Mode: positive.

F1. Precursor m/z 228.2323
55.0551[0.123] C4H7+
56.9656[0.127]
57.0707[0.090] C4H9+
62.0608[0.184] C2H8NO+
67.0550[0.078] C5H7+
69.0706[1.000] C5H9+
70.0659[0.125] C4H8N+
83.0861[0.160] C6H11+
84.9604[0.126]
88.0762[0.080] C4H10NO+
91.0549[0.059]
97.0081[0.091]
97.1018[0.130] C7H13+
109.1016[0.155] C8H13+
111.1171[0.103] C8H15+
120.0238[0.054]
120.0811[0.058]
125.0711[0.062]
149.0388[0.127]
155.0605[0.088]
181.0973[0.063]
182.0475[0.050]
183.0554[0.060]
200.0583[0.058]
201.0661[0.076]
202.8013[0.154]
205.0114[0.135]
228.2324[0.831] precursor
-> Likely formula C14H29NO ([M+H]+, ion C14H30NO+). A better scan would help confirm this. Confidence 0.79. Eluted at 293 s. Collision energy 55.

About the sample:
Source: Bacteroides fragilis
Instrument: Thermo Q-Exactive HF
Study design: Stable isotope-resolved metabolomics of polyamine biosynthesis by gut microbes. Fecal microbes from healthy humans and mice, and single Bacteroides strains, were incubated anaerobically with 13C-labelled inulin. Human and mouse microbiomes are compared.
Sample metadata: method: Fmoc-derivatization-LC-HRMS; treatment: 13C-labelled inulin tracer; strain: ATCC 25285; material: microbial cells; time: 24 h
Dataset: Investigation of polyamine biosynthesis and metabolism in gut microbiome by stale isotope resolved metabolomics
